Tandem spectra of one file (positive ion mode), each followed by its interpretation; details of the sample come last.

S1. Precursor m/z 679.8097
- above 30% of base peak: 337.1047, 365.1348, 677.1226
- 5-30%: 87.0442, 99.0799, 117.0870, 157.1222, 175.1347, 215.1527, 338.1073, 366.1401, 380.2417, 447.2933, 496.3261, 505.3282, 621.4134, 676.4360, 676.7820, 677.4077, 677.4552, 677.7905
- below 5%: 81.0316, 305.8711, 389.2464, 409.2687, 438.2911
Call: By mass alone: 157.1222 C9H17O2+, 87.0442 C4H7O2+. Observed at 613 s.

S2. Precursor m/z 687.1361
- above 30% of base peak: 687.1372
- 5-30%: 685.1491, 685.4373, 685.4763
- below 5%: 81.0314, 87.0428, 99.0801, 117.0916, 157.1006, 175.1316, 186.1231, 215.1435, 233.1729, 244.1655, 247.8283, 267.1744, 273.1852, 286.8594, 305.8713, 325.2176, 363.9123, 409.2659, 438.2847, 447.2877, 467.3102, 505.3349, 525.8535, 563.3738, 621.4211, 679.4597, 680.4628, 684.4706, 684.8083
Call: By mass alone: 157.1006 C12H13+, 117.0916 C6H13O2+. Observed at 614 s.

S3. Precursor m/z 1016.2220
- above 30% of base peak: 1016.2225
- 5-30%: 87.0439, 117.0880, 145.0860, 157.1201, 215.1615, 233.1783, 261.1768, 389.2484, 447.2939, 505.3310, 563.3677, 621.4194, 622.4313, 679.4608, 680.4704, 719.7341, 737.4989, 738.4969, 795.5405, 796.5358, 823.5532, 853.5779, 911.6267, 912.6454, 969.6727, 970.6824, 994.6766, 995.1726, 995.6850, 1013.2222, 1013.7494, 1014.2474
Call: By mass alone: 145.0860 C7H13O3+, 87.0439 C4H7O2+. Observed at 614 s.

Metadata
Organism or sample type: Homo sapiens
Acquired on: maXis
Study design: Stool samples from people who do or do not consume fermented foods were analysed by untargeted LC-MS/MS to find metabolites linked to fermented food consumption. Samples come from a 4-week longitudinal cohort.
Sample: material: feces
Project: Danone fermentation study
Tags: fecal, fermentation, fermented foods
Accession: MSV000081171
